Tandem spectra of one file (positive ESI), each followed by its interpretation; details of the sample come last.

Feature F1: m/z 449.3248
+++ (> 40 %):
449.3261 [precursor]
++ (10–40 %):
81.0701 [C6H9+] 95.0856 [C7H11+] 431.3158 [C27H43O4+]
+ (≤ 10 %):
55.0547 [C4H7+] 57.0704 [C4H9+] 67.0546 [C5H7+] 69.0703 [C5H9+] 83.0856 [C6H11+] 93.0700 [C7H9+] 97.0647 [C6H9O+] 107.0858 [C8H11+] 109.1013 [C8H13+] 121.1009 131.0853 135.1171 139.0754 [C8H11O2+] 147.1156 275.1998 [C18H27O2+] 293.2094 381.2199 413.3138
Result: Best ion formula, uncertain: C27H45O5+. Another ion of the same compound would help confirm this. Elutes at 7.5 min.

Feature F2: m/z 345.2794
+++ (> 40 %):
119.0856 [C9H11+] 345.2794 [precursor]
++ (10–40 %):
67.0545 [C5H7+] 79.0544 [C6H7+] 81.0700 [C6H9+] 91.0544 [C7H7+] 93.0701 [C7H9+] 95.0856 [C7H11+] 105.0699 [C8H9+] 109.1014 [C8H13+] 121.1014 131.0857 133.1017 135.1169 145.1015 147.1168 149.1326 [C11H17+] 159.1168 [C12H15+] 161.1323 [C12H17+] 175.1483 [C13H19+] 187.1489 [C14H19+] 313.2515
Result: A weak lead: FA 22:4;O methyl ester, C23H38O3, [M+H-H2O]+. Elutes at 7.5 min.

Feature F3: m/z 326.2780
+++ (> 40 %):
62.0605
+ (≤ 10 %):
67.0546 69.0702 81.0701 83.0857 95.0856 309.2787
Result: Best ion formula, uncertain: C20H37O3+. The selected precursor is its M+1 isotope peak. Elutes at 7.5 min.

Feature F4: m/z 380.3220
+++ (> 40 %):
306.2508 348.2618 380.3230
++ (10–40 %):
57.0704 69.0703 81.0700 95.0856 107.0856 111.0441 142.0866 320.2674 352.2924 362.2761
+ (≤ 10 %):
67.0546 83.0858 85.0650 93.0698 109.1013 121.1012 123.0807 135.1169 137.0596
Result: Fragments with one fitting formula: 142.0866 C7H12NO2+, 123.0807 C8H11O+, 111.0441 C6H7O2+, 109.1013 C8H13+, 107.0856 C8H11+, 95.0856 C7H11+, 93.0698 C7H9+, 85.0650 C5H9O+, 83.0858 C6H11+, 81.0700 C6H9+, 69.0703 C5H9+, 67.0546 C5H7+, 57.0704 C4H9+. No confident formula. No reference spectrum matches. Elutes at 7.6 min.

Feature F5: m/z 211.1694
+++ (> 40 %):
71.0131 [C3H3O2+] 211.1691 [precursor]
++ (10–40 %):
57.0704 [C4H9+] 67.0545 [C5H7+] 69.0703 [C5H9+] 71.0858 [C5H11+] 81.0702 [C6H9+] 83.0858 [C6H11+] 95.0856 [C7H11+] 109.1011 [C8H13+] 113.0598 [C6H9O2+]
+ (≤ 10 %):
55.0549 [C4H7+] 68.9975 [C3HO2+] 71.0494 [C4H7O+] 81.0337 [C5H5O+] 83.0494 [C5H7O+] 85.1013 [C6H13+] 93.0700 [C7H9+] 99.0443 [C5H7O2+] 127.0751 [C7H11O2+] 141.0907 [C8H13O2+] 151.1117 [C10H15O+]
Result: Likely formula C13H22O2 ([M+H]+, ion C13H23O2+). Elutes at 7.6 min.

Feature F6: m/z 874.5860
+++ (> 40 %):
464.2822 [C26H42NO4S+]
++ (10–40 %):
126.0219 [C2H8NO3S+] 161.1329 [C12H17+] 208.0634 [C7H14NO4S+] 215.1788 [C16H23+] 339.2691 [C24H35O+]
+ (≤ 10 %):
107.0858 [C8H11+] 109.1021 [C8H13+] 135.1166 147.1173 149.1323 [C11H17+] 201.1632 [C15H21+] 201.8347 213.1624 229.1606 229.1953 [C17H25+] 567.1205 600.0269
Result: Likely formula C50H83NO9S ([M+H]+, ion C50H84NO9S+). Class: Steroids and steroid derivatives. Elutes at 7.8 min.
Structure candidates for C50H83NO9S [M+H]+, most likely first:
CC(CCC(=O)OC1CCC2(C)C(CCC3C2CC(O)C2(C)C(C(C)CCC(=O)NCCS(=O)(=O)O)CCC32)C1)C1CCC2C3C(O)CC4CC(O)CCC4(C)C3CCC12C 0.22
CC(CCC(=O)OC1CCC2(C)C(CCC3C2CC(O)C2(C)C(C(C)CCC(=O)NCCS(=O)(=O)O)CCC32)C1)C1CCC2C3CCC4CC(O)CCC4(C)C3CC(O)C12C (in silico) 0.12
CC(CCC(=O)OC1CCC2(C)C(C1)CC(O)C1C2CCC2(C)C(C(C)CCC(=O)NCCS(=O)(=O)O)CCC12)C1CCC2C3C(O)CC4CC(O)CCC4(C)C3CCC12C 0.09
CC(CCC(=O)OC1CC2CC(O)CCC2(C)C2CCC3(C)C(C(C)CCC(=O)NCCS(=O)(=O)O)CCC3C12)C1CCC2C3C(O)CC4CC(O)CCC4(C)C3CCC12C 0.04
something else 0.53

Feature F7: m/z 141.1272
+++ (> 40 %):
57.0704 [C4H9+] 71.0858 [C5H11+]
++ (10–40 %):
67.0547 [C5H7+] 81.0701 [C6H9+] 118.9674
+ (≤ 10 %):
55.0548 [C4H7+] 95.0854 [C7H11+] 113.9638 116.9720
Result: Composition C9H17O+; not identified further. Elutes at 7.8 min.
Structure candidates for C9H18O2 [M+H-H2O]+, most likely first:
Perlargonic acid, CCCCCCCCC(=O)O 0.30
something else 0.70

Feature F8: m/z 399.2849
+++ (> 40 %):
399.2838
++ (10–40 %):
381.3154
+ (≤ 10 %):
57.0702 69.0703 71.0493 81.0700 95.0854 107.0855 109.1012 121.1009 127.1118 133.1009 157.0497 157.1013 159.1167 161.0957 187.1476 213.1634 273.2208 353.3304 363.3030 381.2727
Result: Fragments with one fitting formula: 161.0957 C11H13O+, 159.1167 C12H15+, 157.1013 C12H13+, 157.0497 C7H9O4+, 127.1118 C8H15O+, 109.1012 C8H13+, 107.0855 C8H11+, 95.0854 C7H11+, 81.0700 C6H9+, 71.0493 C4H7O+, 69.0703 C5H9+, 57.0702 C4H9+. No confident formula. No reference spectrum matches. Elutes at 8.0 min.

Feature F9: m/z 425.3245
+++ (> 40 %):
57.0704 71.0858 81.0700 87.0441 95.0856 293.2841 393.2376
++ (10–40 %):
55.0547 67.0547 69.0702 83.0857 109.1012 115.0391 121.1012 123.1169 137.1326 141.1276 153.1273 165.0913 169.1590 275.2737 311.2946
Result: Fragments with one fitting formula: 169.1590 C11H21O+, 165.0913 C10H13O2+, 153.1273 C10H17O+, 141.1276 C9H17O+, 137.1326 C10H17+, 123.1169 C9H15+, 115.0391 C5H7O3+, 109.1012 C8H13+, 95.0856 C7H11+, 87.0441 C4H7O2+, 83.0857 C6H11+, 81.0700 C6H9+, 71.0858 C5H11+, 69.0702 C5H9+, 67.0547 C5H7+, 57.0704 C4H9+, 55.0547 C4H7+. No confident formula. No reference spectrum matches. Elutes at 8.0 min.

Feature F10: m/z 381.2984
+++ (> 40 %):
69.0702 [C5H9+] 71.0495 [C4H7O+] 81.0701 [C6H9+] 95.0855 [C7H11+] 99.0441 [C5H7O2+] 109.1013 [C8H13+]
++ (10–40 %):
55.0548 [C4H7+] 57.0704 [C4H9+] 67.0546 [C5H7+] 71.0859 [C5H11+] 83.0856 [C6H11+] 93.0702 [C7H9+] 97.0649 [C6H9O+] 97.1013 [C7H13+] 107.0857 [C8H11+] 121.1012 123.1167 [C9H15+] 135.1169 141.1271 [C9H17O+] 153.1274 [C10H17O+] 265.2527 [C18H33O+] 283.2646
Result: Best ion formula, uncertain: C23H41O4+. Elutes at 8.0 min.

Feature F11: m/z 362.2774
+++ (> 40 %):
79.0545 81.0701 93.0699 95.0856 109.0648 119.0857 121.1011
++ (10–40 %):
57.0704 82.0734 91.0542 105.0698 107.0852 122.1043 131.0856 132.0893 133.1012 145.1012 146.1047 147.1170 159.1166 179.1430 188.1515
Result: Best ion formula, uncertain: C23H37O3+. The selected precursor is its M+1 isotope peak. Elutes at 8.1 min.

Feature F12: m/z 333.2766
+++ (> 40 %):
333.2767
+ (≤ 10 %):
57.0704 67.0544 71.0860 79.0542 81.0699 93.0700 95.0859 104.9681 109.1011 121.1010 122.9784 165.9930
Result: Fragments with one fitting formula: 109.1011 C8H13+, 95.0859 C7H11+, 93.0700 C7H9+, 81.0699 C6H9+, 79.0542 C6H7+, 71.0860 C5H11+, 67.0544 C5H7+, 57.0704 C4H9+. No confident formula. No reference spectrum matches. Elutes at 8.1 min.

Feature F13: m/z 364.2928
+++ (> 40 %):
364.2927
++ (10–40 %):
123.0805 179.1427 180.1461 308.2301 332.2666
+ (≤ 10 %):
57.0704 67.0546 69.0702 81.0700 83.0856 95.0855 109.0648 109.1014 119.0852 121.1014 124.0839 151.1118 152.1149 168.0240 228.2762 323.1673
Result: [M+H]+ of C23H38O3; a weak lead is methyl 11-(3,4-dimethyl-5-pentylfuran-2-yl)undec-10-enoate, CCCCCc1oc(C=CCCCCCCCCC(=O)OC)c(C)c1C or something close to it. The selected precursor is its M+1 isotope peak. Elutes at 8.1 min.

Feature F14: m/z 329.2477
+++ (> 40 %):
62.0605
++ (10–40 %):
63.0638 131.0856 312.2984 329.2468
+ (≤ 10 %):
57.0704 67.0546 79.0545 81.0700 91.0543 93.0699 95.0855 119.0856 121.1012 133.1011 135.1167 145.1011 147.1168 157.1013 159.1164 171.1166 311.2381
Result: Composition C22H33O2+; not identified further. Much of the strong signal is not assigned to this ion. Elutes at 8.1 min.

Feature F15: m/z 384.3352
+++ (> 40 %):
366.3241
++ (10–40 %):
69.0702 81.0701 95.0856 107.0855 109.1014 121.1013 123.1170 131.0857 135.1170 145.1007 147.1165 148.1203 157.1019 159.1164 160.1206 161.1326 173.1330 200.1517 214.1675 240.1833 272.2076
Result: Best ion formula, uncertain: C27H43O+. The selected precursor is its M+1 isotope peak. Elutes at 8.1 min.

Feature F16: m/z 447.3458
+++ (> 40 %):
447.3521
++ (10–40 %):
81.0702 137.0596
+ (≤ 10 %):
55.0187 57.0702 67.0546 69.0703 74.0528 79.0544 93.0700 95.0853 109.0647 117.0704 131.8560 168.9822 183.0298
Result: Fragments with one fitting formula: 117.0704 C9H9+, 109.0647 C7H9O+, 95.0853 C7H11+, 93.0700 C7H9+, 81.0702 C6H9+, 79.0544 C6H7+, 69.0703 C5H9+, 67.0546 C5H7+, 57.0702 C4H9+. Ranked ion formulas (unconfirmed): C28H47O4+ (73% of fragment height). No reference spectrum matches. Elutes at 8.3 min.

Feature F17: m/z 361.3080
+++ (> 40 %):
361.3082 [precursor]
++ (10–40 %):
57.0704 [C4H9+] 71.0858 [C5H11+] 104.9680 122.9785
+ (≤ 10 %):
67.0547 [C5H7+] 69.0702 [C5H9+] 79.0546 [C6H7+] 81.0700 [C6H9+] 83.0856 [C6H11+] 85.1014 [C6H13+] 93.0700 [C7H9+] 95.0855 [C7H11+] 97.1015 [C7H13+] 107.0856 [C8H11+] 109.0653 [C7H9O+] 121.1014 133.1014 135.1170 161.1330 [C12H17+] 187.1490 343.3014
Result: Composition C22H42NaO2+; not identified further. Another ion of the same compound would help confirm this. Elutes at 8.3 min.

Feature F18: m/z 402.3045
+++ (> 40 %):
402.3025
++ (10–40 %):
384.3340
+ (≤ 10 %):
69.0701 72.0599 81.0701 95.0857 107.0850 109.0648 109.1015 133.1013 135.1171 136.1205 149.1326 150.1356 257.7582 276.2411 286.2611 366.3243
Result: Fragments with one fitting formula: 149.1326 C11H17+, 109.1015 C8H13+, 109.0648 C7H9O+, 95.0857 C7H11+, 81.0701 C6H9+, 69.0701 C5H9+. No confident formula. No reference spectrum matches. Elutes at 8.3 min.

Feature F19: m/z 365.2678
+++ (> 40 %):
69.0702 [C5H9+] 81.0701 [C6H9+] 95.0857 [C7H11+] 145.1013 159.1169 [C12H15+]
++ (10–40 %):
67.0546 [C5H7+] 93.0699 [C7H9+] 105.0699 [C8H9+] 107.0856 [C8H11+] 109.1012 [C8H13+] 111.1171 [C8H15+] 121.1013 133.1012 135.1165 147.1170 149.1326 [C11H17+] 157.1016 [C12H13+] 161.1326 [C12H17+] 173.1323 [C13H17+] 199.1481 [C15H19+] 253.1955 [C19H25+] 365.2664 [precursor]
Result: Composition C22H37O4+; not identified further. This scan alone may not settle the call. Elutes at 8.4 min.

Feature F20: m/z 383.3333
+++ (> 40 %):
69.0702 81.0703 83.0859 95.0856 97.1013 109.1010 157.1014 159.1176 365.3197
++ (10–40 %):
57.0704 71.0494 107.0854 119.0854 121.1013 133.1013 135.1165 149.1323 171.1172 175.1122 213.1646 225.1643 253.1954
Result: Fragments with one fitting formula: 171.1172 C13H15+, 157.1014 C12H13+, 149.1323 C11H17+, 119.0854 C9H11+, 109.1010 C8H13+, 107.0854 C8H11+, 97.1013 C7H13+, 95.0856 C7H11+, 83.0859 C6H11+, 81.0703 C6H9+, 71.0494 C4H7O+, 69.0702 C5H9+, 57.0704 C4H9+. No confident formula. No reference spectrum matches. Elutes at 8.4 min.

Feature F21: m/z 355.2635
+++ (> 40 %):
355.2633 [precursor]
++ (10–40 %):
57.0704 [C4H9+] 71.0859 [C5H11+] 81.0702 [C6H9+] 95.0856 [C7H11+] 107.0857 [C8H11+] 109.1013 [C8H13+] 119.0858 [C9H11+] 133.1010 135.1167 145.1010 147.1169 159.1174 [C12H15+] 161.1330 [C12H17+] 199.1483 [C15H19+] 215.1793 [C16H23+] 309.2579 [C23H33+] 319.2420 [C24H31+] 337.2538
+ (≤ 10 %):
149.1324 [C11H17+] 213.1633 [C16H21+] 245.1535 [C16H21O2+]
Result: [M+H-2H2O]+ of C24H38O4; a weak lead is 12-Ketolithocholic acid, CC(CCC(=O)O)C1CCC2C3CCC4CC(O)CCC4(C)C3CC(=O)C12C or something close to it. Class: Steroids and steroid derivatives. Elutes at 8.4 min.
Structure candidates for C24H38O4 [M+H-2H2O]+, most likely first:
12-Ketolithocholic acid, CC(CCC(=O)O)C1CCC2C3CCC4CC(O)CCC4(C)C3CC(=O)C12C 0.29
something else 0.71

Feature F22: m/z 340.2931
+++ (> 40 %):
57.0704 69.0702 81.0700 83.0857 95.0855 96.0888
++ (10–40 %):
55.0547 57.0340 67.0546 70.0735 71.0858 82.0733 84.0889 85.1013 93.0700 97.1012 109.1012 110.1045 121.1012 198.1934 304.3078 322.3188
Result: Best ion formula, uncertain: C21H39O3+. The selected precursor is its M+1 isotope peak. Elutes at 8.5 min.

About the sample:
Source given for the study: environmental samples
MS platform: Q Exactive
Method: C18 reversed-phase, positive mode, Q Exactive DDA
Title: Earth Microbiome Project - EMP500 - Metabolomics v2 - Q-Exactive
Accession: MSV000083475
